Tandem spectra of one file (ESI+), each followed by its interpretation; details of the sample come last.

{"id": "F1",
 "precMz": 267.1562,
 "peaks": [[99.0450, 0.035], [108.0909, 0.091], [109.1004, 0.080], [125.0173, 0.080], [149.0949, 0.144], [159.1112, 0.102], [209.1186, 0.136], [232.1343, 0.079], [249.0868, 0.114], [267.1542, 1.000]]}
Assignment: Main product ions: 149.0949 C10H13O+, 109.1004 C8H13+. Likely formula C13H24O4 ([M+Na]+, ion C13H24NaO4+). Observed at 231 s.

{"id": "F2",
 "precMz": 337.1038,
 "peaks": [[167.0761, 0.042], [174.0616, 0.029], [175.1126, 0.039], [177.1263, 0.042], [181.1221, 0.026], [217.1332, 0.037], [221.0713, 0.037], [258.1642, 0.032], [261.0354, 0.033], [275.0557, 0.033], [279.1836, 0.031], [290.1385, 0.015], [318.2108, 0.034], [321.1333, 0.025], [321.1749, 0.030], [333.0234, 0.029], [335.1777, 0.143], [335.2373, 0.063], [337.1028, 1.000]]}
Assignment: Ion formula probably C18H18NaO5+. This ion alone may not settle the call. Observed at 232 s.

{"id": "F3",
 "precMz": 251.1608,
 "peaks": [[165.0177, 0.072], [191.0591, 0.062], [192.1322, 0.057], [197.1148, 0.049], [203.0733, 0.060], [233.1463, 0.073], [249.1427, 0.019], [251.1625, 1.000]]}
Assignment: Composition C13H24NaO3+; not identified further. A better scan would help confirm this. Observed at 235 s.

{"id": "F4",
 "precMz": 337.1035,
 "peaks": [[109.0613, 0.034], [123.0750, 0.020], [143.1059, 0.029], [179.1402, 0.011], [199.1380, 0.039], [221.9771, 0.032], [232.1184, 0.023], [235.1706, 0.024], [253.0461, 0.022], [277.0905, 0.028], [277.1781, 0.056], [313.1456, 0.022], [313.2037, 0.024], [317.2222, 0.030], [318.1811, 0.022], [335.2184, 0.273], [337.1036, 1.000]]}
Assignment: Ion formula probably C18H18NaO5+. This ion alone may not settle the call. Observed at 235 s.

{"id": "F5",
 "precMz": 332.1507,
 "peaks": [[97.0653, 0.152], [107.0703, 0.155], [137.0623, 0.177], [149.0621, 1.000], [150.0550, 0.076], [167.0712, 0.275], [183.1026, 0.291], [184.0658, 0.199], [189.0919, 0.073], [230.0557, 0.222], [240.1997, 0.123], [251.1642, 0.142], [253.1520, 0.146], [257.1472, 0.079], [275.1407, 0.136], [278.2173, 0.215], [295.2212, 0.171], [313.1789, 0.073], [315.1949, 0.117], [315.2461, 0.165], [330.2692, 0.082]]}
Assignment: Ion formula probably C18H22NO5+. A better scan would help confirm this. Much of the strong signal is not assigned to this ion. Observed at 237 s.

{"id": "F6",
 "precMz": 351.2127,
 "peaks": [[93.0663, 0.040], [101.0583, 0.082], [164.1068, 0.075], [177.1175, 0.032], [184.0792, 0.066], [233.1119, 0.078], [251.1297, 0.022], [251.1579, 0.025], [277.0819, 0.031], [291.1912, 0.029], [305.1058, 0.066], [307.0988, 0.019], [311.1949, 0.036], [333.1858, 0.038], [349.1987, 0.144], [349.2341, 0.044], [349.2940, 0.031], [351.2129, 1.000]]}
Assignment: Neutral losses: C2H4O2 to 291.1912. Composition C20H31O5+; not identified further. A better scan would help confirm this. Observed at 238 s.

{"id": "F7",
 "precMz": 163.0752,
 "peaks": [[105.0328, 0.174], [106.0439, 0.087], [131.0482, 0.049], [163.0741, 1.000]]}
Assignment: Neutral losses: CH4O to 131.0482. Peaks explained: 131.0482 C9H7O+, 105.0328 C7H5O+. Ion formula probably C10H11O2+. May be an in-source fragment. Observed at 242 s.

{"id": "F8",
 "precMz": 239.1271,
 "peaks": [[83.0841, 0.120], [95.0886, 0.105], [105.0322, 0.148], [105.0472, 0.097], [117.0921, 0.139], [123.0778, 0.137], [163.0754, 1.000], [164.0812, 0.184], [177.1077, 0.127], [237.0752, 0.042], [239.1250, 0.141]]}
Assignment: Likely formula C13H18O4 ([M+H]+, ion C13H19O4+). Likely class: Benzene and substituted derivatives. A better scan would help confirm this. Observed at 245 s.

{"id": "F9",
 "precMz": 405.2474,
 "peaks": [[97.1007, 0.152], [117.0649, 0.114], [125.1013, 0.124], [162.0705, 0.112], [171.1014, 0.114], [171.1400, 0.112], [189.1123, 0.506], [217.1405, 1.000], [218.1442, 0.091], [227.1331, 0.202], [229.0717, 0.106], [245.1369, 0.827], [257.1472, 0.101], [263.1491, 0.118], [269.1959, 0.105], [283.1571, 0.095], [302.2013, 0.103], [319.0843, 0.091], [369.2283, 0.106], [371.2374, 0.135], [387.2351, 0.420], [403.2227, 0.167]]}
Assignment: Neutral losses: H2O to 387.2351, 2 H2O to 369.2283. Composition C20H37O8+; not identified further. A better scan would help confirm this. Observed at 248 s.

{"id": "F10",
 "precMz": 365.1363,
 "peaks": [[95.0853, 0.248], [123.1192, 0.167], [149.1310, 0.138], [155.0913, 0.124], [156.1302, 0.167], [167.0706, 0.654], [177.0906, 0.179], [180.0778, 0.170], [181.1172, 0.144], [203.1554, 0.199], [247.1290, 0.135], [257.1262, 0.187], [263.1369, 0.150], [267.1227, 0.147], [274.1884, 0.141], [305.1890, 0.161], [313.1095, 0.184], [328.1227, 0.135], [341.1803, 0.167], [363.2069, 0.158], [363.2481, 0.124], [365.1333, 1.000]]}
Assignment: Ion formula probably C20H22NaO5+. This ion alone may not settle the call. Observed at 248 s.

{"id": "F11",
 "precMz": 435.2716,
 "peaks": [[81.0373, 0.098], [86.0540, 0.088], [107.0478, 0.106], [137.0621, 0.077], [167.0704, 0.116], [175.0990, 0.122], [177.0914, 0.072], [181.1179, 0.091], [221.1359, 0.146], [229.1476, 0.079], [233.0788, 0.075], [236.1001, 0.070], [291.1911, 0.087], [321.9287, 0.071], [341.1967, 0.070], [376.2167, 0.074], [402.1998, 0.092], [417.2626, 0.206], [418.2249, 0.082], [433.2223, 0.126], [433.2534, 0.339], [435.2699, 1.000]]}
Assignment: Neutral losses: H2O to 417.2626. No formula scored well. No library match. Observed at 249 s.

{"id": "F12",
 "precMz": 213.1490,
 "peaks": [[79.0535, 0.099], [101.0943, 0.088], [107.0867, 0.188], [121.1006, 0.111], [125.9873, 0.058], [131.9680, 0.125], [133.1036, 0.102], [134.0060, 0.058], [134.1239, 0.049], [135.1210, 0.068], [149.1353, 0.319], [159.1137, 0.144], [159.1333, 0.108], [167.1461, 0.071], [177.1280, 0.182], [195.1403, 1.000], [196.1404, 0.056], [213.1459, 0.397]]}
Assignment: Neutral losses: 2 H2O to 177.1280. Composition C12H21O3+; not identified further. A better scan would help confirm this. Observed at 250 s.

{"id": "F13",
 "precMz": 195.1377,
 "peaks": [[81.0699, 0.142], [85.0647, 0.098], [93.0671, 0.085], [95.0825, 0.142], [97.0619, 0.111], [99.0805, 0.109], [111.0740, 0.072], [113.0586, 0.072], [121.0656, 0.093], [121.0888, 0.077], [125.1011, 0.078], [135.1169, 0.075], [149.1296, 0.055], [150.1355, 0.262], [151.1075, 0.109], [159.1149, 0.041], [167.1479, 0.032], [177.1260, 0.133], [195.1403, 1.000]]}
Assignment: Neutral losses: C2H4O2 to 135.1169. Fragments with one fitting formula: 135.1169 C10H15+, 121.0656 C8H9O+, 81.0699 C6H9+. No formula scored well. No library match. Observed at 250 s.

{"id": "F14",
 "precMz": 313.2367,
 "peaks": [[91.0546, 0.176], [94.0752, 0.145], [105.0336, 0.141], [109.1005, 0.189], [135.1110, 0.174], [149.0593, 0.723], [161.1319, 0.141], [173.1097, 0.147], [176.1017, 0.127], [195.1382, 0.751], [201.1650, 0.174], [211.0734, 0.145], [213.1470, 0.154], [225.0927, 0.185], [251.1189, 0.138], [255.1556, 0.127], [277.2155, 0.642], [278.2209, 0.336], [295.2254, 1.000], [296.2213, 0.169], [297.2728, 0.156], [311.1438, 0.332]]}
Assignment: Neutral losses: H2O to 295.2254, 2 H2O to 277.2155. Peaks explained: 295.2254 C18H31O3+, 277.2155 C18H29O2+, 195.1382 C12H19O2+, 149.0593 C9H9O2+. Likely formula C18H32O4 ([M+H]+, ion C18H33O4+). Observed at 251 s.

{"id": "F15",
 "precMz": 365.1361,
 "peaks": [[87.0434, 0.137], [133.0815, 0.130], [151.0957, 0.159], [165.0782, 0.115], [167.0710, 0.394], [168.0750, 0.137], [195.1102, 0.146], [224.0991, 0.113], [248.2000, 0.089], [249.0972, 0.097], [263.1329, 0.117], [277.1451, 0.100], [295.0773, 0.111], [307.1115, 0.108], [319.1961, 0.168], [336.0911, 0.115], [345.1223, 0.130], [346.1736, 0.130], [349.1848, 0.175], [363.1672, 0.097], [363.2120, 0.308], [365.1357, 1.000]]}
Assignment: Composition C20H22NaO5+; not identified further. This ion alone may not settle the call. Observed at 253 s.

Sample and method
Sample origin: Homo sapiens
Mass spectrometer: maXis
Preparation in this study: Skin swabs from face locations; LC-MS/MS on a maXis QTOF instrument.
Time: day 1, 8 hours after first use
Material: facial skin swab
Treatment: Colgate facial cleanser
Project: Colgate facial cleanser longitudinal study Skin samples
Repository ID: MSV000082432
